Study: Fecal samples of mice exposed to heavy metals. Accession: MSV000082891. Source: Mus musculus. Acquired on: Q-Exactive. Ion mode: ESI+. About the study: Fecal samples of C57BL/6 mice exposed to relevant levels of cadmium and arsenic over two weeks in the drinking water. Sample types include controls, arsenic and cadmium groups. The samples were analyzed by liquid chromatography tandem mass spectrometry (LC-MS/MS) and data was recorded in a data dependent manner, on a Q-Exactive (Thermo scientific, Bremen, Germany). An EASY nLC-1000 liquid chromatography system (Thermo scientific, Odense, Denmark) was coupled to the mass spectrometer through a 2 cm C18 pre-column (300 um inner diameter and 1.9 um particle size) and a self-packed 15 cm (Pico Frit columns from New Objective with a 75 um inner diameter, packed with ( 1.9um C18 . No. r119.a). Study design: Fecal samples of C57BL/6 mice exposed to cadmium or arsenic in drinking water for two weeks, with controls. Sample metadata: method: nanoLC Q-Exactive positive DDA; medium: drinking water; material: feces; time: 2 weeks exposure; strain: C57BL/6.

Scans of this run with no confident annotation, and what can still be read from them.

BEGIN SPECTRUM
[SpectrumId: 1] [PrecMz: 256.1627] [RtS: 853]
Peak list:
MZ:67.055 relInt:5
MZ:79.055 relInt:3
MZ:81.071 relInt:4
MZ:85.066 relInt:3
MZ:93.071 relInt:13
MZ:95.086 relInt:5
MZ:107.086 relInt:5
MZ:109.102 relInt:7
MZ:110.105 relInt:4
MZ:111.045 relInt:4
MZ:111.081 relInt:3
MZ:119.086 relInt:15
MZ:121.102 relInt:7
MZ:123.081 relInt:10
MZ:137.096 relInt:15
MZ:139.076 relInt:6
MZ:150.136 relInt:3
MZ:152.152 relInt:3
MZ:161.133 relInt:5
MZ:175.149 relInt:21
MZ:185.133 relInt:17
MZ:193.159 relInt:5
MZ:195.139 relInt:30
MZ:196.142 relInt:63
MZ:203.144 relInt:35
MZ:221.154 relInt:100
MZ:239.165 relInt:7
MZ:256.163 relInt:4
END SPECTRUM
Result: Ion formula C14H23O4+; adduct and structure open. What was isolated is the M+1 isotope of that ion.

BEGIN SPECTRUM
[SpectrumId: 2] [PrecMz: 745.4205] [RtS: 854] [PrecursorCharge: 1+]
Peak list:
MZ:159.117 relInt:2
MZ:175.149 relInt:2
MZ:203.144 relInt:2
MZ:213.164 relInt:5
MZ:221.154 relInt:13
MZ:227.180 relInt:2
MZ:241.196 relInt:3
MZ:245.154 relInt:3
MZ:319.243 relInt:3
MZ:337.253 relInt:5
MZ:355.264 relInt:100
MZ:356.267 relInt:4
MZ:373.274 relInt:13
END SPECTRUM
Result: Formula candidates: C41H61O12+, score 0.09.

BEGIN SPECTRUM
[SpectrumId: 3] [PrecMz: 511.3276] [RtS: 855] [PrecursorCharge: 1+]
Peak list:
MZ:70.066 relInt:2
MZ:95.086 relInt:3
MZ:109.102 relInt:4
MZ:123.081 relInt:2
MZ:137.097 relInt:3
MZ:139.076 relInt:3
MZ:149.133 relInt:2
MZ:175.149 relInt:3
MZ:191.144 relInt:2
MZ:193.159 relInt:4
MZ:195.139 relInt:100 id:C12H19O2+
MZ:196.142 relInt:5
MZ:203.144 relInt:4 id:C14H19O+
MZ:213.123 relInt:3
MZ:221.154 relInt:15 id:C14H21O2+
MZ:237.148 relInt:2
MZ:255.160 relInt:24 id:C14H23O4+
MZ:413.267 relInt:75
MZ:414.270 relInt:6
END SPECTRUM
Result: Best ion formula, uncertain: C28H47O8+. Estimated probability 0.63.

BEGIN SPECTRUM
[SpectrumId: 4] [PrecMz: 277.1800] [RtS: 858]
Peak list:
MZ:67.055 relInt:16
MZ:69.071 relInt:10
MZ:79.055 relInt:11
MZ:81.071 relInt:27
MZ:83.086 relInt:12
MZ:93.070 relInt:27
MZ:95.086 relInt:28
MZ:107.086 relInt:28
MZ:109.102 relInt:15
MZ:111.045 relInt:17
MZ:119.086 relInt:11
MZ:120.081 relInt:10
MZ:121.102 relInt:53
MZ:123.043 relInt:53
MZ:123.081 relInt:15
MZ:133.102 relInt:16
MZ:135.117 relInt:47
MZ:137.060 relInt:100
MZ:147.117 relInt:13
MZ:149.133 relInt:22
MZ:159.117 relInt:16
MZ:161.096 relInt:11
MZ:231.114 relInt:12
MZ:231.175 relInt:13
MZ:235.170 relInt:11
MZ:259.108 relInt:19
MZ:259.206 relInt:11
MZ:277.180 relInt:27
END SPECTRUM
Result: Losses from the precursor: C2H2O to 235.170, CH2O2 to 231.175. Small ions: 159.117 C12H15+, 149.133 C11H17+, 147.117 C11H15+, 135.117 C10H15+, 133.102 C10H13+, 121.102 C9H13+, 119.086 C9H11+, 111.045 C6H7O2+, 109.102 C8H13+, 107.086 C8H11+, 95.086 C7H11+, 93.070 C7H9+, 83.086 C6H11+, 81.071 C6H9+, 79.055 C6H7+, 69.071 C5H9+, 67.055 C5H7+.

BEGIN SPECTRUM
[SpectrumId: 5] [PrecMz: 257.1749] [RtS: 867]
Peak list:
MZ:67.055 relInt:12 id:C5H7+
MZ:69.071 relInt:13 id:C5H9+
MZ:81.071 relInt:24 id:C6H9+
MZ:83.086 relInt:18 id:C6H11+
MZ:93.071 relInt:16 id:C7H9+
MZ:95.086 relInt:31 id:C7H11+
MZ:97.065 relInt:12 id:C6H9O+
MZ:97.102 relInt:13 id:C7H13+
MZ:99.081 relInt:10 id:C6H11O+
MZ:107.086 relInt:13 id:C8H11+
MZ:109.102 relInt:25 id:C8H13+
MZ:113.060 relInt:12 id:C6H9O2+
MZ:119.086 relInt:28 id:C9H11+
MZ:121.102 relInt:16 id:C9H13+
MZ:123.081 relInt:20 id:C8H11O+
MZ:123.117 relInt:17 id:C9H15+
MZ:133.102 relInt:13 id:C10H13+
MZ:137.097 relInt:16 id:C9H13O+
MZ:161.133 relInt:13 id:C12H17+
MZ:175.149 relInt:47 id:C13H19+
MZ:185.133 relInt:15 id:C14H17+
MZ:193.159 relInt:30 id:C13H21O+
MZ:197.154 relInt:29 id:C12H21O2+
MZ:203.144 relInt:35 id:C14H19O+
MZ:203.180 relInt:10
MZ:221.154 relInt:100 id:C14H21O2+
MZ:222.194 relInt:10
MZ:239.164 relInt:69 id:C14H23O3+
END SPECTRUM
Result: A weak lead: FA 14:2;O2, C14H24O4, [M+H]+. Estimated probability 0.63.

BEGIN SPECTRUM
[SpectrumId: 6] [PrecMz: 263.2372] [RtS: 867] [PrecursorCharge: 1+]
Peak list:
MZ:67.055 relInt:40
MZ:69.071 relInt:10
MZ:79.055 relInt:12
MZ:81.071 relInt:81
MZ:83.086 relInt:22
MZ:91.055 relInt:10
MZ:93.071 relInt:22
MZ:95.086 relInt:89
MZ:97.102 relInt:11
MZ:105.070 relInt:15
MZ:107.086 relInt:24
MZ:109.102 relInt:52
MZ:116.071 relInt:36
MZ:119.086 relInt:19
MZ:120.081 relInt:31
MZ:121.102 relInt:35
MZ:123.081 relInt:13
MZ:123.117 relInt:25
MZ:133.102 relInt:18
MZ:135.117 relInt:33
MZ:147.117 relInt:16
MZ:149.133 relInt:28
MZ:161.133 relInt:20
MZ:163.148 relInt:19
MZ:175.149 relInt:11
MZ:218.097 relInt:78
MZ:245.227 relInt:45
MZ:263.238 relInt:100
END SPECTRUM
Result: Losses from the precursor: H2O to 245.227. Small ions: 163.148 C12H19+, 161.133 C12H17+, 149.133 C11H17+, 147.117 C11H15+, 135.117 C10H15+, 133.102 C10H13+, 123.117 C9H15+, 123.081 C8H11O+, 121.102 C9H13+, 119.086 C9H11+, 109.102 C8H13+, 107.086 C8H11+, 105.070 C8H9+, 97.102 C7H13+, 95.086 C7H11+, 93.071 C7H9+, 91.055 C7H7+, 83.086 C6H11+, 81.071 C6H9+, 79.055 C6H7+, 69.071 C5H9+, 67.055 C5H7+.

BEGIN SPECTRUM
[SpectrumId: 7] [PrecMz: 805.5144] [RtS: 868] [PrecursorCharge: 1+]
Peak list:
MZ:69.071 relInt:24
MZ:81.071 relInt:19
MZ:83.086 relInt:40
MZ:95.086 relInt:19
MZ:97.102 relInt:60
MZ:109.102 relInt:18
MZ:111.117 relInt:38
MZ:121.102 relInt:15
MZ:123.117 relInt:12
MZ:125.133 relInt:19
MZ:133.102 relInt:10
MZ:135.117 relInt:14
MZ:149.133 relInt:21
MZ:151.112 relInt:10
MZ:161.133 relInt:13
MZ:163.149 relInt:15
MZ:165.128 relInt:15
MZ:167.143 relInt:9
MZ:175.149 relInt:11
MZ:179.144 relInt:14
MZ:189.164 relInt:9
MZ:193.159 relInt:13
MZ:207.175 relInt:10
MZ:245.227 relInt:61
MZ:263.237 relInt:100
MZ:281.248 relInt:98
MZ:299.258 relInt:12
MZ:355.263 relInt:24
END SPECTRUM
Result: Small ions: 163.149 C12H19+, 161.133 C12H17+, 149.133 C11H17+, 135.117 C10H15+, 133.102 C10H13+, 125.133 C9H17+, 123.117 C9H15+, 121.102 C9H13+, 111.117 C8H15+, 109.102 C8H13+, 97.102 C7H13+, 95.086 C7H11+, 83.086 C6H11+, 81.071 C6H9+, 69.071 C5H9+.

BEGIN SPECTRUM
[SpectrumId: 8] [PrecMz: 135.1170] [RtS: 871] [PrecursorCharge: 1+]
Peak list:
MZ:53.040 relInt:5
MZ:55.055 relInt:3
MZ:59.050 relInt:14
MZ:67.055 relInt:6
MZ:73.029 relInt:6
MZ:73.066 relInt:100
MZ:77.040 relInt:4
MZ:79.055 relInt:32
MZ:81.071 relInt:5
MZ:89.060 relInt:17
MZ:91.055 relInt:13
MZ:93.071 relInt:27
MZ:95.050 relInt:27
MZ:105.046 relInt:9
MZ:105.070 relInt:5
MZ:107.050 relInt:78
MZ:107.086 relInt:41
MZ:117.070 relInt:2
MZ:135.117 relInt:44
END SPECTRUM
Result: Ion formula C10H15+; adduct and structure open.
